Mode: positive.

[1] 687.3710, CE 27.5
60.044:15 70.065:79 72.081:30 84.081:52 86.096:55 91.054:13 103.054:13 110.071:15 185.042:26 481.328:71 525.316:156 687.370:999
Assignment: Neutral losses: C6H10O5 to 525.316. Fragments with one fitting formula: 110.071 C5H8N3+, 103.054 C8H7+, 91.054 C7H7+, 86.096 C5H12N+, 84.081 C5H10N+, 72.081 C4H10N+, 70.065 C4H8N+, 60.044 C2H6NO+. Tentative formulas, best first: C34H51N6O9+ (100% of fragment height).

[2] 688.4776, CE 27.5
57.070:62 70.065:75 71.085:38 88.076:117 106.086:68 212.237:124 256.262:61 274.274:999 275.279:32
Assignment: Tentative formulas, best first: C40H66NO8+ (87% of fragment height). The first would be C40H65NO8 as [M+H]+. Under C40H66NO8+: assigned ions: 274.274 C16H36NO2+, 212.237 C14H30N+, 106.086 C4H12NO2+, 88.076 C4H10NO+, 70.065 C4H8N+, 57.070 C4H9+.

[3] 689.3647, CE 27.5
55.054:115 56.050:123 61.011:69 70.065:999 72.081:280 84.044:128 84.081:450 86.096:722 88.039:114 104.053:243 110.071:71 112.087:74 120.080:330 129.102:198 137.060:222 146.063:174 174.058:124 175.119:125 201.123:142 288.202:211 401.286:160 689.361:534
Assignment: Fragments with one fitting formula: 129.102 C6H13N2O+, 120.080 C8H10N+, 112.087 C5H10N3+, 110.071 C5H8N3+, 88.039 C3H6NO2+, 86.096 C5H12N+, 84.081 C5H10N+, 84.044 C4H6NO+, 72.081 C4H10N+, 70.065 C4H8N+, 56.050 C3H6N+, 55.054 C4H7+.

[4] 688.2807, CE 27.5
55.018:36 69.033:47[C4H5O+] 85.028:42[C4H5O2+] 91.054:99[C7H7+] 103.054:428[C8H7+] 105.070:175[C8H9+] 115.054:40[C9H7+] 119.049:186[C8H7O+] 131.049:999[C9H7O+] 133.028:255[C8H5O2+] 133.064:165[C9H9O+] 137.059:258[C8H9O2+] 147.044:174[C9H7O2+] 151.075:60[C9H11O2+] 161.059:318[C10H9O2+] 163.075:216[C10H11O2+] 165.054:52[C9H9O3+] 175.075:49[C11H11O2+] 179.070:300[C10H11O3+] 187.075:70[C12H11O2+] 311.127:76[C19H19O4+]
Assignment: Tentatively COc1cc(C(O)C(CO)Oc2ccc(C=CCOC3OC(COC4OCC(O)(CO)C4O)C(O)C(O)C3O)cc2OC)ccc1O or a related isomer (C31H42O16, [M+NH4]+).

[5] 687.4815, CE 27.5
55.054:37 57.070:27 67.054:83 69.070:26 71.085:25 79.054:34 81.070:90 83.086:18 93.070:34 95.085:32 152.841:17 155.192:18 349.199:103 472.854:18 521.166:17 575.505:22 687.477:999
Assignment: Tentative formulas, best first: C41H67O8+ (77% of fragment height). The first would be C41H66O8 as [M+H]+. Under C41H67O8+: peaks explained: 349.199 C20H29O5+, 95.085 C7H11+, 93.070 C7H9+, 83.086 C6H11+, 81.070 C6H9+, 79.054 C6H7+, 71.085 C5H11+, 69.070 C5H9+, 67.054 C5H7+, 57.070 C4H9+, 55.054 C4H7+.

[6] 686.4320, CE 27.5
55.055:114[C4H7+] 57.034:82[C3H5O+] 57.070:783[C4H9+] 61.029:283[C2H5O2+] 67.054:165[C5H7+] 69.070:124[C5H9+] 71.085:526[C5H11+] 73.028:123[C3H5O2+] 81.070:249[C6H9+] 83.085:155[C6H11+] 85.028:306[C4H5O2+] 85.101:334[C6H13+] 91.039:242[C3H7O3+] 95.085:381[C7H11+] 97.028:125[C5H5O2+] 97.101:117[C7H13+] 109.101:177[C8H13+] 145.050:92[C6H9O4+] 163.060:81[C6H11O5+] 253.252:200[C17H33O+] 327.289:999[C20H39O3+] 345.300:414[C20H41O4+]
Assignment: Ion formula probably C32H64NO14+.

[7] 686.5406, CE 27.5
55.055:91[C4H7+] 57.070:527[C4H9+] 67.054:95[C5H7+] 69.070:89[C5H9+] 71.085:475[C5H11+] 73.065:112[C4H9O+] 81.070:86[C6H9+] 83.085:67[C6H11+] 85.101:217[C6H13+] 87.044:85[C4H7O2+] 89.059:999[C4H9O2+] 95.085:60[C7H11+] 97.101:58[C7H13+] 107.049:117[C7H7O+] 107.070:66[C4H11O3+] 133.086:355[C6H13O3+] 163.111:64[C11H15O+] 177.112:181[C8H17O4+] 219.174:69[C15H23O+] 279.123:88[C15H19O5+] 299.293:59[C19H39O2+] 669.511:119
Assignment: Tentatively CCCCCCCCCCCCCCCOCCOCCOCCOCCOCCOCCOCCOCCOCCOCCO or a related isomer (C35H72O11, [M+NH4]+). Likely class: Organooxygen compounds.
Candidates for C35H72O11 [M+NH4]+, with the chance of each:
  0.40 CCCCCCCCCCCCCCCOCCOCCOCCOCCOCCOCCOCCOCCOCCOCCO
  0.60 not listed

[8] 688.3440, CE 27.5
70.065:385[C4H8N+] 72.081:36 84.044:33 84.081:54[C5H10N+] 86.096:46[C5H12N+] 114.055:213[C5H8NO2+] 116.070:180[C5H10NO2+] 125.071:57[C6H9N2O+] 130.065:174[C9H8N+] 132.081:386[C9H10N+] 142.065:33 144.081:157[C10H10N+] 159.092:999[C10H11N2+] 160.076:41[C10H10NO+] 170.060:252[C11H8NO+] 171.076:39 172.075:41[C11H10NO+] 257.129:31 285.123:370[C16H17N2O3+] 302.149:427[C16H20N3O3+]
Assignment: Ion formula probably C36H46N7O7+.

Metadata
Organism listed for the study: Manihot esculenta
Acquired on: Q Exactive
Project: Reference metabolome of Manihot esculenta, several tissues, redundant spectra removed
